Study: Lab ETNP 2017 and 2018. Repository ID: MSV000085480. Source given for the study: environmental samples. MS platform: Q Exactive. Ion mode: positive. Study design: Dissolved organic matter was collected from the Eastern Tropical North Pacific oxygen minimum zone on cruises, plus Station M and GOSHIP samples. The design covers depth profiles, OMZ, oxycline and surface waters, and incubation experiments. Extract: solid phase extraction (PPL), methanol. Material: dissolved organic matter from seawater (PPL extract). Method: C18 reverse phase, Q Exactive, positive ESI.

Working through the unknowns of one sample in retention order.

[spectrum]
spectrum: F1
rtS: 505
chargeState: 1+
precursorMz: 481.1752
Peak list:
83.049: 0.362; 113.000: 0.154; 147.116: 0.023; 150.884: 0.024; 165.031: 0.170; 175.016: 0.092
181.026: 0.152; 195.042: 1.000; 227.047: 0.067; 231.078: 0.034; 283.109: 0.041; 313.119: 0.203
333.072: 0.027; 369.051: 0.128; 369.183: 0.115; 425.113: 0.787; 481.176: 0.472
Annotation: Neutral losses: C4H8 to 425.113. Small ions: 83.049 C5H7O+.

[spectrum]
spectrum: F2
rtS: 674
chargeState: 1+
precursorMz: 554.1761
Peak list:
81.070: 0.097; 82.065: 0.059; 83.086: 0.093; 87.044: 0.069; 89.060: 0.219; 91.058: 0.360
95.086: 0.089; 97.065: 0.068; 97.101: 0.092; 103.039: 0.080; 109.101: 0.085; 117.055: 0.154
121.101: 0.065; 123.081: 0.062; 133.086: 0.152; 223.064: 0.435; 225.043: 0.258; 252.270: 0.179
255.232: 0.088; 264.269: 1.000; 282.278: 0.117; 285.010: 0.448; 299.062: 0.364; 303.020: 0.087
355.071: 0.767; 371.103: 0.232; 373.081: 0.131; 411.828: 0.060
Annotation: Reads as siloxane background ion.

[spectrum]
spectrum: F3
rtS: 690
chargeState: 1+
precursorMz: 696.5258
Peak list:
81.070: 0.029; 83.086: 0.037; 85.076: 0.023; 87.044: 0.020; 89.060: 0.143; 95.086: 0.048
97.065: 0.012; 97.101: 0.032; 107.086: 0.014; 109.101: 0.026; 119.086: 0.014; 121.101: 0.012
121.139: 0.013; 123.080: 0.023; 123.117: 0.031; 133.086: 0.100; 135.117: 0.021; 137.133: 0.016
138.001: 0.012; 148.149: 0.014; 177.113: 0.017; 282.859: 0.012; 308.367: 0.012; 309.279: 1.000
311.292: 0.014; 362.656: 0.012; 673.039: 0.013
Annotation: Tentatively CCCCCCCCC=CCCCCCCCC(=O)OCCOCCOCCOCCOCCOCCOCCOCCOCCO or a related isomer (C36H70O11, [M+NH4]+). Class: Fatty Acyls.
Candidates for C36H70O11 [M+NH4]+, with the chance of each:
- CCCCCCCCC=CCCCCCCCC(=O)OCCOCCOCCOCCOCCOCCOCCOCCOCCO: 0.63
- something else: 0.37
Fragment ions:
- 309.279 C20H37O2+
- 133.086 C6H13O3+
- 95.086 C7H11+
- 89.060 C4H9O2+

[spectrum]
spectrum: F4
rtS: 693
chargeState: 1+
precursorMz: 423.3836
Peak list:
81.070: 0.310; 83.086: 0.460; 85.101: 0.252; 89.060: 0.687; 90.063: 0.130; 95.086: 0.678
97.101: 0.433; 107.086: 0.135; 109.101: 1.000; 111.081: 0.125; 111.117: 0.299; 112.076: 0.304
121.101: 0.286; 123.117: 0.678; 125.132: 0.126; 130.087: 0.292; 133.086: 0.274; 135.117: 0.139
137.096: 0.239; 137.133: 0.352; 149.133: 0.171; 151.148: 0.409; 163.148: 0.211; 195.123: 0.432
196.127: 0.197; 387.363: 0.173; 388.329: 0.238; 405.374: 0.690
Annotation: C27H51O3+; most likely C27H50O3 as [M+H]+. No structure assigned.
Fragment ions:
- 405.374 C27H49O2+ loss of H2O
- 387.363 C27H47O+ loss of 2 H2O
- 163.148 C12H19+
- 151.148 C11H19+
- 149.133 C11H17+
- 137.133 C10H17+
- 137.096 C9H13O+
- 135.117 C10H15+
- 125.132 C9H17+
- 123.117 C9H15+
- 121.101 C9H13+
- 111.117 C8H15+
- 111.081 C7H11O+
- 109.101 C8H13+
- 107.086 C8H11+
- 97.101 C7H13+
- 95.086 C7H11+
- 85.101 C6H13+
- 83.086 C6H11+
- 81.070 C6H9+

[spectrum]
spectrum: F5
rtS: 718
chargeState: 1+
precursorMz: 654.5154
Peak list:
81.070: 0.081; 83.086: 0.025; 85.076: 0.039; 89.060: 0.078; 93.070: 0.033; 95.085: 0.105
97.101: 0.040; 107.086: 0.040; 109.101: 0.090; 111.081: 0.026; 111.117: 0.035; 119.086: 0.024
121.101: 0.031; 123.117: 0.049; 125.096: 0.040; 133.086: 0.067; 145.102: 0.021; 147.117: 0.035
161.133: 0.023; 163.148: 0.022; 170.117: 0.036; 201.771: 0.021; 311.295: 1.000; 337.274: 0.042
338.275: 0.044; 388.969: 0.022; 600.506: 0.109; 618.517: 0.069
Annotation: Ion formula probably C34H72NO10+. This ion alone may not settle the call.
Fragment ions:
- 337.274 C21H37O3+
- 311.295 C20H39O2+
- 123.117 C9H15+
- 109.101 C8H13+
- 97.101 C7H13+
- 95.085 C7H11+
- 81.070 C6H9+
